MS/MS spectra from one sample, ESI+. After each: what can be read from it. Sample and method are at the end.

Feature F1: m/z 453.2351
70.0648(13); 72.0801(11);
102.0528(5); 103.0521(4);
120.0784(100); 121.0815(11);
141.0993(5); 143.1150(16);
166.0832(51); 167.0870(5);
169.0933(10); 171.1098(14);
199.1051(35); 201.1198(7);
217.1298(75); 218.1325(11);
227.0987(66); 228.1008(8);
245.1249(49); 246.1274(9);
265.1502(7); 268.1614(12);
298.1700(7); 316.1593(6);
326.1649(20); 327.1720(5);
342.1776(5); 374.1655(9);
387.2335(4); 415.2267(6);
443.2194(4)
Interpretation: By mass alone: 72.0801 C4H10N+, 70.0648 C4H8N+. tR 4.6 min.

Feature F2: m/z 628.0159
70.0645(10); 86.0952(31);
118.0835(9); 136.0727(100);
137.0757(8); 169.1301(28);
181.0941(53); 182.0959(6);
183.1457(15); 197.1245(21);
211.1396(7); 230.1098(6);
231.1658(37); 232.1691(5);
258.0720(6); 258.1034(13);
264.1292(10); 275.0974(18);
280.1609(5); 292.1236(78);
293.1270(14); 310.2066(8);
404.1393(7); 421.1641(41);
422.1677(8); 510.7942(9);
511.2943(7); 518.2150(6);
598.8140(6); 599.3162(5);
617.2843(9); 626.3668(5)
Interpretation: By mass alone: 86.0952 C5H12N+, 70.0645 C4H8N+. tR 4.9 min.

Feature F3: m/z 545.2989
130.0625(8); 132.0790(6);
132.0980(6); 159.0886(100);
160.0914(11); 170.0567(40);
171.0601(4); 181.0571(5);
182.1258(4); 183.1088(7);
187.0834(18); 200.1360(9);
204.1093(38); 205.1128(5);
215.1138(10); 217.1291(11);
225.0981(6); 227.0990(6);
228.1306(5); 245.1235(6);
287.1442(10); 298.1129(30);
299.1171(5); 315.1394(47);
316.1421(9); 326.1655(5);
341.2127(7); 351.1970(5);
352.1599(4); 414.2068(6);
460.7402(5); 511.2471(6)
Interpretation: Best ion formula, uncertain: C26H42N4NaO7+. The call may need more than this one scan. tR 4.2 min.
Annotated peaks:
- 130.0625 C7H9NNa+
- 132.0790 C7H11NNa+
- 159.0886 C8H12N2Na+
- 182.1258 C7H17N3NaO+
- 183.1088 C4H15N4O4+
- 200.1360 C7H19N3NaO2+
- 204.1093 C9H15N3NaO+
- 217.1291 C8H17N4O3+
- 228.1306 C8H19N3NaO3+
- 245.1235 C9H17N4O4+
- 351.1970 C23H27O3+ (loss of C3H15N4NaO4)

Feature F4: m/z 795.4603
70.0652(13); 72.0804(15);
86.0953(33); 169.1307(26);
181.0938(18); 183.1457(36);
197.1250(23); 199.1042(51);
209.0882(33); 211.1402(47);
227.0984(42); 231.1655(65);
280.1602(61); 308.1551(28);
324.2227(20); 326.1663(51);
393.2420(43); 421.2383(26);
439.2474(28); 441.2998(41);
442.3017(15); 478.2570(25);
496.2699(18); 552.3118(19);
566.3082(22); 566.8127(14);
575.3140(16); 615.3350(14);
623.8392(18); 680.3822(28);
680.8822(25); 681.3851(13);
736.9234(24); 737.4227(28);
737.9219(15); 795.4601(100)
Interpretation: By mass alone: 86.0953 C5H12N+, 72.0804 C4H10N+, 70.0652 C4H8N+. tR 4.9 min.

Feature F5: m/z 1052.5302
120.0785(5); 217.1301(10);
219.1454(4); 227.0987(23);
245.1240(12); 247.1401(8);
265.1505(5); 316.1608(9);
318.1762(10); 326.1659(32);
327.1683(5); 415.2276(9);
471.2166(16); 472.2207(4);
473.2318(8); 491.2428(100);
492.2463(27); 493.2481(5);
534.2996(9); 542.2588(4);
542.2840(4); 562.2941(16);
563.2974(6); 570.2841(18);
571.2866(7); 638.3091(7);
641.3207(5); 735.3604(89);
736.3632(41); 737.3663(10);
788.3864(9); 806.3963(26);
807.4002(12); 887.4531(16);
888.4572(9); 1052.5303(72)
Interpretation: Best ion formula, uncertain: C52H70N13O11+. This scan alone may not settle the call. tR 4.9 min.
Annotated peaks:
- 217.1301 C8H17N4O3+
- 219.1454 C8H19N4O3+
- 1052.5303 precursor

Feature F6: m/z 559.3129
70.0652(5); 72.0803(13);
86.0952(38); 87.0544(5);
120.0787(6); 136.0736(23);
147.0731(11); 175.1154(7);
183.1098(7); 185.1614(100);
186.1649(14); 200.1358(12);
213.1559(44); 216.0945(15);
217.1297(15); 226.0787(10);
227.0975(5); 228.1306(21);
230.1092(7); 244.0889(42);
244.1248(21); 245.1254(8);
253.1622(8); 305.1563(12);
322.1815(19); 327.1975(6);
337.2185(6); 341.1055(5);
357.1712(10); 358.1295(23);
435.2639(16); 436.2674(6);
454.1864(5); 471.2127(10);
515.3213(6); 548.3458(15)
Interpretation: By mass alone: 87.0544 C3H7N2O+, 72.0803 C4H10N+, 70.0652 C4H8N+. tR 4.3 min.

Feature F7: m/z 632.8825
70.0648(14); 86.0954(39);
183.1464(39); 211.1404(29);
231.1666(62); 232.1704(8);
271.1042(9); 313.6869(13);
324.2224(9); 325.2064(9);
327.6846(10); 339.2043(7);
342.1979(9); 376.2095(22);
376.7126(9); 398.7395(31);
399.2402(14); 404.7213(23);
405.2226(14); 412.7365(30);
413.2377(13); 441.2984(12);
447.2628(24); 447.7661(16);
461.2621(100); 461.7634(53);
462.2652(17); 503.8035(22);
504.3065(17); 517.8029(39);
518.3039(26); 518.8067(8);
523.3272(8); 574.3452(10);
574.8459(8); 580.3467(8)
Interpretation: By mass alone: 86.0954 C5H12N+, 70.0648 C4H8N+. tR 4.7 min.

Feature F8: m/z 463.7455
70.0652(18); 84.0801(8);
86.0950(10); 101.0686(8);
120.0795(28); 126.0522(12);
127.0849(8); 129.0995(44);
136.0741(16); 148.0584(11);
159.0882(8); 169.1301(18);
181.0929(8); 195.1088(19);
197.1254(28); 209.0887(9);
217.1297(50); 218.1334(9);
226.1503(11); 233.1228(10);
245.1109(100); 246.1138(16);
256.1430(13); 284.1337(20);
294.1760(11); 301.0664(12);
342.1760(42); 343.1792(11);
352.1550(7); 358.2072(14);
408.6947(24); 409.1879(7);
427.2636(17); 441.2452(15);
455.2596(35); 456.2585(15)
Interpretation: By mass alone: 84.0801 C5H10N+, 70.0652 C4H8N+. tR 4.1 min.

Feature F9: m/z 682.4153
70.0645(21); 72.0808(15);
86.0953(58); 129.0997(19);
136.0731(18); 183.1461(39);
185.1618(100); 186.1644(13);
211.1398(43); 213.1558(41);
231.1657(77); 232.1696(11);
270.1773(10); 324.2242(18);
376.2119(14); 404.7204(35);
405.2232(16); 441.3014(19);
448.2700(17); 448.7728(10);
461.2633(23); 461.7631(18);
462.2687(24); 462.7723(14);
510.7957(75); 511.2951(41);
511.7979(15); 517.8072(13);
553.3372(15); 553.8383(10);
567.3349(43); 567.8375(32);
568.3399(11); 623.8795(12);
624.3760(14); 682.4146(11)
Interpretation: By mass alone: 86.0953 C5H12N+, 72.0808 C4H10N+, 70.0645 C4H8N+. tR 4.8 min.

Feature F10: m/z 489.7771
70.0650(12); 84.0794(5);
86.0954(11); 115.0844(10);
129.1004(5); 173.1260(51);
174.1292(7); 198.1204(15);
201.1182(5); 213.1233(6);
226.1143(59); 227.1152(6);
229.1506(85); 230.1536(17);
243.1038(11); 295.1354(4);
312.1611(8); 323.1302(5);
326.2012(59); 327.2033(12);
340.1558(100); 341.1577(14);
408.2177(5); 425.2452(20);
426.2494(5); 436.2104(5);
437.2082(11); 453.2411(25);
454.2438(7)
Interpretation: By mass alone: 86.0954 C5H12N+, 70.0650 C4H8N+. tR 4.2 min.

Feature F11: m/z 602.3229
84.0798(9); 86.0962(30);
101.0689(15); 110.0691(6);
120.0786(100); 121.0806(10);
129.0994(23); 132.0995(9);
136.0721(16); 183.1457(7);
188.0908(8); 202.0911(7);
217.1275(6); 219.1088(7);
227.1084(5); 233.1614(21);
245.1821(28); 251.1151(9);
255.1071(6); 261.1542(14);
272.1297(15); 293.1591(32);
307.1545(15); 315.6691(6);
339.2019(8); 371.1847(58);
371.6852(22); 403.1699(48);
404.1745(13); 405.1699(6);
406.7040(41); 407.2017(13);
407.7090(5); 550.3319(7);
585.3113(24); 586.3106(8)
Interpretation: By mass alone: 86.0962 C5H12N+, 84.0798 C5H10N+. tR 4.7 min.

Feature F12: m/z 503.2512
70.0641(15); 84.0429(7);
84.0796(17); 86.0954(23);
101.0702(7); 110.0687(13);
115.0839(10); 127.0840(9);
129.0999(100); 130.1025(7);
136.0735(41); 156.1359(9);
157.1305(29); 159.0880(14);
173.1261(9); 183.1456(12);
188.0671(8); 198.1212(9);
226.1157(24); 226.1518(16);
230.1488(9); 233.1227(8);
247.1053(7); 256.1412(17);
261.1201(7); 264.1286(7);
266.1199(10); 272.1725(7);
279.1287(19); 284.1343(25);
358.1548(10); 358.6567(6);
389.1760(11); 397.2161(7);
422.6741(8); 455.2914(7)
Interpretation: By mass alone: 101.0702 C4H9N2O+, 86.0954 C5H12N+, 84.0796 C5H10N+, 70.0641 C4H8N+. tR 4.1 min.

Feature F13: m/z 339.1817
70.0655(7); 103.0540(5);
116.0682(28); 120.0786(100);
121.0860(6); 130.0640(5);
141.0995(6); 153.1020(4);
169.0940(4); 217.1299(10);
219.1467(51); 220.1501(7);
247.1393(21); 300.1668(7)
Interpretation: By mass alone: 121.0860 C5H13O3+, 70.0655 C4H8N+. tR 4.4 min.

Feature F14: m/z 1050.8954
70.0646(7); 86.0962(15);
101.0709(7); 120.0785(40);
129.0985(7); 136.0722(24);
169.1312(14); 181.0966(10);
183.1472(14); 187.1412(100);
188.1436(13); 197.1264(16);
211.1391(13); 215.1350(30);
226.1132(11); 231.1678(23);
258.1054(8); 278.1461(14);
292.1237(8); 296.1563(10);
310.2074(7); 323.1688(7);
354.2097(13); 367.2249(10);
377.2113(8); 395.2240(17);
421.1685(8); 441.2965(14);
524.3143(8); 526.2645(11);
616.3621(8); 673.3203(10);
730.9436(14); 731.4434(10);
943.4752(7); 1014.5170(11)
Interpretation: By mass alone: 101.0709 C4H9N2O+, 86.0962 C5H12N+, 70.0646 C4H8N+. tR 5.6 min.

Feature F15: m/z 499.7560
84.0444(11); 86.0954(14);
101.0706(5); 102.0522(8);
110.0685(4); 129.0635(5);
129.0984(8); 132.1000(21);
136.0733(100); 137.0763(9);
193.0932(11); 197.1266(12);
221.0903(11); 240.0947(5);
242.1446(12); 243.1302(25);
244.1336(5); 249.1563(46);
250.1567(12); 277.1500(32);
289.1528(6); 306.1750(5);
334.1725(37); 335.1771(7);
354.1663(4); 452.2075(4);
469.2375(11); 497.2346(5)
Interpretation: By mass alone: 86.0954 C5H12N+, 84.0444 C4H6NO+. tR 4.4 min.

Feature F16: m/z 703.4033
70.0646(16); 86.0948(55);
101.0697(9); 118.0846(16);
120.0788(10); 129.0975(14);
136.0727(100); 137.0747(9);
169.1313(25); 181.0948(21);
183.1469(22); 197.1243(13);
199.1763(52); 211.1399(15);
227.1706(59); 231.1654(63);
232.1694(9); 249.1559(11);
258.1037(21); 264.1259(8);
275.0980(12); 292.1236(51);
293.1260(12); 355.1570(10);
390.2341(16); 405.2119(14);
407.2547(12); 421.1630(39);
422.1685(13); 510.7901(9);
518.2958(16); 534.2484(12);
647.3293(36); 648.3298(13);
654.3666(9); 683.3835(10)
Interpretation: By mass alone: 101.0697 C4H9N2O+, 70.0646 C4H8N+. tR 5.0 min.

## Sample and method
Source given for the study: food metagenome
Instrument: maXis
Material: food
Extract: ethanol-water
Method: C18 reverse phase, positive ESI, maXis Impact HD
Study: GFOP - Food - Plate1-26;28
Accession: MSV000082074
